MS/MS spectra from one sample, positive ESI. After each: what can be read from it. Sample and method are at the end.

spec = Spectrum(spectrumId="S1", precMz=349.1218, peak_list={174.0916: 100, 70.0659: (50, "C4H8N+"), 88.0222: (42, "C3H6NS+"), 170.0967: 39, 234.0587: (39, "C12H12NO2S+"), 171.1044: 28, 172.0760: (25, "C11H10NO+"), 303.1165: (23, "C16H19N2O2S+ (CH2O2 lost)"), 202.0865: (22, "C12H12NO2+"), 186.0918: (19, "C12H12NO+"), 146.0967: (13, "C10H12N+"), 252.0687: 12, 203.0940: 11, 349.1264: (10, "C17H21N2O4S+ (precursor)"), 84.0815: (10, "C5H10N+"), 175.0952: 9, 131.0495: (8, "C9H7O+"), 160.0759: (8, "C10H10NO+"), 72.0451: (7, "C3H6NO+"), 157.0889: 6, 184.0760: (6, "C12H10NO+"), 57.0707: (4, "C4H9+"), 187.0631: 4, 235.0622: 4, 159.0681: 4, 149.0239: 4, 317.1320: 3, 95.0862: 3, 159.0451: 3, 123.0811: 3, 172.1069: 3, 133.0653: 3, 132.0810: 3, 121.1015: 3, 206.0639: 3, 83.0862: 3})
Assignment: Tentatively CN(C)c1cccc2c(S(=O)(=O)N3CCCC3C(=O)O)cccc12 or a related isomer (C17H20N2O4S, [M+H]+). Likely class: Naphthalenes. Observed at 24.9 min.
Ranked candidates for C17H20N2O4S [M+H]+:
CN(C)c1cccc2c(S(=O)(=O)N3CCCC3C(=O)O)cccc12: 0.35
other: 0.65

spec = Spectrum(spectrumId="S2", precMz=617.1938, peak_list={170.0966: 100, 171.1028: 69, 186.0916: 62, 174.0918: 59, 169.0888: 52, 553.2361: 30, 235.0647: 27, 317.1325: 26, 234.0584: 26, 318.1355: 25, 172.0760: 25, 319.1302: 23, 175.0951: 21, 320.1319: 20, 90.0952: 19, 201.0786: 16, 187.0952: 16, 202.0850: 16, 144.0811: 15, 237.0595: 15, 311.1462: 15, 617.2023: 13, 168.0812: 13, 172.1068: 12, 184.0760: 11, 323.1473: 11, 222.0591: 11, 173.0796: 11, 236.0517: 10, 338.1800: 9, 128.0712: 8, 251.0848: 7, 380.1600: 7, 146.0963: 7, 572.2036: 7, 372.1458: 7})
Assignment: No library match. No formula scored well. Small ions: 144.0811 C10H10N+, 128.0712 C6H10NO2+. Observed at 24.9 min.

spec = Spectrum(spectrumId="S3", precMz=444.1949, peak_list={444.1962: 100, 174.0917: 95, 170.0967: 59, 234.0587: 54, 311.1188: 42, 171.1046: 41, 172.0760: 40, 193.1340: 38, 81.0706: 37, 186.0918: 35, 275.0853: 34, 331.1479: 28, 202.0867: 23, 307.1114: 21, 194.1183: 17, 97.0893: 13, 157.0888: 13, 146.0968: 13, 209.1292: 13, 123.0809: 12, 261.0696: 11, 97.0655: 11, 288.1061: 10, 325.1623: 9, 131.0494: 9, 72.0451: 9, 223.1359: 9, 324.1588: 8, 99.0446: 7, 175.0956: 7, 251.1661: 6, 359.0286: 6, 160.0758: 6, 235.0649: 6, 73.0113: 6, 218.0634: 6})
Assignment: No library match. Ranked ion formulas (unconfirmed): C23H30N3O4S+, score 0.10. Small ions: 146.0968 C10H12N+, 123.0809 C8H11O+, 99.0446 C5H7O2+, 97.0655 C6H9O+, 81.0706 C6H9+, 72.0451 C3H6NO+. Observed at 24.9 min.

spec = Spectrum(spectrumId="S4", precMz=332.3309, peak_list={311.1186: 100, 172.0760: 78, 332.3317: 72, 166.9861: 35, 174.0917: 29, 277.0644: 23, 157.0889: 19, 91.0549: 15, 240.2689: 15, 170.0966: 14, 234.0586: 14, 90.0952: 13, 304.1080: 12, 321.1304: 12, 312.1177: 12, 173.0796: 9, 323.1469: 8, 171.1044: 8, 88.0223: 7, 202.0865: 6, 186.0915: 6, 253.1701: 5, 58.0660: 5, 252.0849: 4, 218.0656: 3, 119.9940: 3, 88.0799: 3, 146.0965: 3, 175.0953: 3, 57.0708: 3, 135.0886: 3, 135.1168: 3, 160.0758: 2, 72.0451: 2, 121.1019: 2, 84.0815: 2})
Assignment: Ion formula probably C23H42N+. This spectrum alone may not be enough to confirm it. Some main peaks are unassigned, so the spectrum may be mixed. Observed at 24.9 min.

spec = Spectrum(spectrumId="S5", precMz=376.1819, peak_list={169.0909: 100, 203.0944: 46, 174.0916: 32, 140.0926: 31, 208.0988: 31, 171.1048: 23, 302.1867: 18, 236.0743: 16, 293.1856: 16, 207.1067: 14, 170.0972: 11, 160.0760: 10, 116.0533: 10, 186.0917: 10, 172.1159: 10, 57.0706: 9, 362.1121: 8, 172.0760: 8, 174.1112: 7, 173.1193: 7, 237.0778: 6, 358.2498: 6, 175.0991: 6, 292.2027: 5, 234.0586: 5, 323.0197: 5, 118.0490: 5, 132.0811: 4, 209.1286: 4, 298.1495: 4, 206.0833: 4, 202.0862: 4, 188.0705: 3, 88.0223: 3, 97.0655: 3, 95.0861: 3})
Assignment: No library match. No formula scored well. Small ions: 57.0706 C4H9+. Observed at 24.9 min.

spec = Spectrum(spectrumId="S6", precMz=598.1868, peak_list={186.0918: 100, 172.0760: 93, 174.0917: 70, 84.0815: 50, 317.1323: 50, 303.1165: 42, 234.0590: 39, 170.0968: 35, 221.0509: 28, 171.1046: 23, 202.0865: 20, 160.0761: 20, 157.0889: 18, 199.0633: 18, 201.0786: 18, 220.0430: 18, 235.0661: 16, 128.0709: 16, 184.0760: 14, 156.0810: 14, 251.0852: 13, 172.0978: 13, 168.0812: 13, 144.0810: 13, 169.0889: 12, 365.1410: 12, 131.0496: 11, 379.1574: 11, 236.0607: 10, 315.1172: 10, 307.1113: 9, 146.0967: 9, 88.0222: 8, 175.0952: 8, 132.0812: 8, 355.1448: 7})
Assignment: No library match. No formula scored well. Small ions: 172.0978 C8H14NO3+, 156.0810 C11H10N+, 146.0967 C10H12N+, 144.0810 C10H10N+, 132.0812 C9H10N+, 84.0815 C5H10N+. Observed at 24.9 min.

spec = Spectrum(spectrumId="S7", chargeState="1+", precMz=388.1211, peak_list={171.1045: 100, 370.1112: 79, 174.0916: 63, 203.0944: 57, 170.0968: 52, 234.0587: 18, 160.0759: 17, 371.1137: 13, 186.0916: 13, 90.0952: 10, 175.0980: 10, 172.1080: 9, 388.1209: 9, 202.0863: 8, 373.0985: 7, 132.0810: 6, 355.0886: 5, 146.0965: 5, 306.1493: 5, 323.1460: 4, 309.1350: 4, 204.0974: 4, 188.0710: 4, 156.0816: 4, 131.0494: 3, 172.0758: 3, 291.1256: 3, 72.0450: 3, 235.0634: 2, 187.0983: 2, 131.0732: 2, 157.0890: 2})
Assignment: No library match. Ranked ion formulas (unconfirmed): C14H23NNaO10+, score 0.73; C20H22NO5S+, score 0.23. Top candidate: [M+Na]+ of C14H23NO10. If C14H23NNaO10+: fragment formulas: 370.1112 C14H21NNaO9+, 234.0587 C6H13NNaO7+, 202.0863 C12H12NO2+, 186.0916 C12H12NO+, 175.0980 C8H15O4+, 160.0759 C10H10NO+, 146.0965 C10H12N+, 132.0810 C9H10N+. Neutral losses: H2O to 370.1112. Observed at 24.9 min.

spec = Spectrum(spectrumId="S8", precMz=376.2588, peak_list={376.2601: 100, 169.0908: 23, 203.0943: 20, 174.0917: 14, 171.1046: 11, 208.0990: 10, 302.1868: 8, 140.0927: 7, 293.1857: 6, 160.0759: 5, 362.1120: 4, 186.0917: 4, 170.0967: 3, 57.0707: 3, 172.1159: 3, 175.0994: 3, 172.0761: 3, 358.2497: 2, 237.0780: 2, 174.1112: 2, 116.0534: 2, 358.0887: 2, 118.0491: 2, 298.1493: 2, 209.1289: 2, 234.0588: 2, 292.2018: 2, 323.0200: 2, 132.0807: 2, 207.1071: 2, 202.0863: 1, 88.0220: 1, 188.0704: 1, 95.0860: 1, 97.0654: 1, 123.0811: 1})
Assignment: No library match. No formula scored well. Small ions: 123.0811 C8H11O+, 97.0654 C6H9O+, 95.0860 C7H11+, 57.0707 C4H9+. Observed at 24.9 min.

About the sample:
Source given for the study: environmental samples
Study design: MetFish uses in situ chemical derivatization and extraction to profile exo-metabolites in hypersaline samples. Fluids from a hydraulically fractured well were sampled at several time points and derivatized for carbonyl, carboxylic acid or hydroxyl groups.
Material: fracking fluid
Method: amino acid targeted analysis
Study: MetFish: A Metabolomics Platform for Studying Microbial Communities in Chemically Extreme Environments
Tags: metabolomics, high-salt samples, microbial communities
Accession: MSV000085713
